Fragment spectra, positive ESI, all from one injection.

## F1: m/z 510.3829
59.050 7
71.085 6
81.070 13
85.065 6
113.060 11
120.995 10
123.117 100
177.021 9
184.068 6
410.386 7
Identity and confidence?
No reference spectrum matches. Ranked ion formulas (unconfirmed): C26H56NO6S+ 0.24. Small ions: 123.117 C9H15+, 113.060 C6H9O2+, 85.065 C5H9O+, 81.070 C6H9+, 71.085 C5H11+, 59.050 C3H7O+. Elutes at 437 s.

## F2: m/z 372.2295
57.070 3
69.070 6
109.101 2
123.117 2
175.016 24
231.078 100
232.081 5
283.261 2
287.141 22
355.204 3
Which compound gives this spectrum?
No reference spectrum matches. Ranked ion formulas (unconfirmed): C19H35NO4P+ 0.13. Small ions: 69.070 C5H9+. Elutes at 365 s.

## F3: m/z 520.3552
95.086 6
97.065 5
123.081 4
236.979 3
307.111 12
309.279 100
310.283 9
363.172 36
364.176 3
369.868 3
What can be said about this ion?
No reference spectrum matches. Ranked ion formulas (unconfirmed): C30H51NO4P+ 0.28. Small ions: 97.065 C6H9O+, 95.086 C7H11+. Elutes at 454 s.

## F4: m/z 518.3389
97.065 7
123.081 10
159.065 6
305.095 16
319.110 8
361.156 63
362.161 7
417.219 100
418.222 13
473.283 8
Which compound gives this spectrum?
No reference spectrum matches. Ranked ion formulas (unconfirmed): C30H49NO4P+ 0.73. The first would be C30H48NO4P as [M+H]+. Under C30H49NO4P+: assigned ions: 473.283 C28H42O4P+, 417.219 C24H34O4P+, 361.156 C20H26O4P+, 319.110 C17H20O4P+, 305.095 C16H18O4P+, 123.081 C8H11O+, 97.065 C6H9O+. Elutes at 462 s.

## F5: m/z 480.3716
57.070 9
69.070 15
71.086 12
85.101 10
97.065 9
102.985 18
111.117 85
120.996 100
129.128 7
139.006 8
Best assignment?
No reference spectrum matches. Ranked ion formulas (unconfirmed): C25H54NO5S+ 0.31. Small ions: 129.128 C8H17O+, 111.117 C8H15+, 97.065 C6H9O+, 85.101 C6H13+, 71.086 C5H11+, 69.070 C5H9+, 57.070 C4H9+. Elutes at 432 s.

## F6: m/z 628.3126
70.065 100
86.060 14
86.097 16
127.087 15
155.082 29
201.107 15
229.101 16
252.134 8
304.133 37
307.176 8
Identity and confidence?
Ion C27H46N7O8S+, likely [M+H]+ of C27H45N7O8S; structure open. Elutes at 146 s.
Peak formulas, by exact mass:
- 307.176 = C14H27O7+
- 252.134 = C12H18N3O3+
- 229.101 = C10H17N2O2S+
- 201.107 = C9H17N2OS+
- 155.082 = C7H11N2O2+
- 127.087 = C6H11N2O+
- 86.097 = C5H12N+
- 86.060 = C4H8NO+
- 70.065 = C4H8N+

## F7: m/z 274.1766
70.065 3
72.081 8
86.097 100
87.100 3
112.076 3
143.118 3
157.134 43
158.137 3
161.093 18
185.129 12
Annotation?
Ion C12H24N3O4+, likely [M+H]+ of C12H23N3O4; structure open. Class: Polypeptides. Elutes at 37 s.
Possible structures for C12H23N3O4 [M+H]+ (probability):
- Ile-Ala-Ala, CCC(C)C(N)C(=O)NC(C)C(=O)NC(C)C(=O)O, p=13%
- Leu-Ala-Ala, CC(C)CC(N)C(=O)NC(C)C(=O)NC(C)C(=O)O, p=7%
- Ala-Ile-Ala, CCC(C)C(NC(=O)C(C)N)C(=O)NC(C)C(=O)O, p=5%
- Ala-Leu-Ala, CC(C)CC(NC(=O)C(C)N)C(=O)NC(C)C(=O)O, p=3%
- none of these, p=72%
Peak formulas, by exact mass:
- 185.129 = C9H17N2O2+ (C3H7NO2 lost)
- 161.093 = C6H13N2O3+
- 157.134 = C8H17N2O+
- 86.097 = C5H12N+
- 72.081 = C4H10N+

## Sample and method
Source: Homo sapiens
Instrument: Q Exactive
Method: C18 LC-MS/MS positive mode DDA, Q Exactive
Treatment: no bleaching (control)
Material: tooth crown (enamel and dentin)
Study: phase 3 300 human teeth samples
Keywords: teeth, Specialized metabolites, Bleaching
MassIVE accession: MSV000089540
